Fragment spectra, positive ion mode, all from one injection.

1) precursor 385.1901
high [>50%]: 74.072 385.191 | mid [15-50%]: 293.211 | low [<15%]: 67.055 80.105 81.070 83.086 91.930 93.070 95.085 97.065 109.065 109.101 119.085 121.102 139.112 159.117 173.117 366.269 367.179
Small ions: 139.112 C9H15O+, 119.085 C9H11+, 109.101 C8H13+, 97.065 C6H9O+, 95.085 C7H11+, 93.070 C7H9+, 81.070 C6H9+, 74.072 C2H8N3+, 67.055 C5H7+. Candidate ion formulas, none certain: C17H29N4O4S+ (89% of fragment height). tR 4.3 min.

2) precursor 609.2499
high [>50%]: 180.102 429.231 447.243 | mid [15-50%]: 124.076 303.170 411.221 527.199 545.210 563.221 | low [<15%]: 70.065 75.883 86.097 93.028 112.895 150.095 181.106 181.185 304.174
Small ions: 124.076 C7H10NO+, 86.097 C5H12N+. tR 4.2 min.

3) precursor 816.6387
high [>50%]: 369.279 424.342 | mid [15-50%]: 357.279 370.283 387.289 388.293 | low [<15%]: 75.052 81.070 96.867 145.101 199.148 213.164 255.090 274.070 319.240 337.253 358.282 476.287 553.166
Small ions: 145.101 C11H13+, 81.070 C6H9+. tR 5.7 min.

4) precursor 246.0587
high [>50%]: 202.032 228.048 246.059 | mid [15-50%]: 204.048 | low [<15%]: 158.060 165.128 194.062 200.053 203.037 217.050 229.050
Likely formula C13H11NO2S ([M+H]+, ion C13H12NO2S+). tR 4.2 min.
Annotated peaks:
  158.060 C10H8NO+ loss of C3H4OS
  202.032 C11H8NOS+ loss of C2H4O
  204.048 C11H10NOS+ loss of C2H2O
  228.048 C13H10NOS+ loss of H2O
  246.059 C13H12NO2S+ precursor
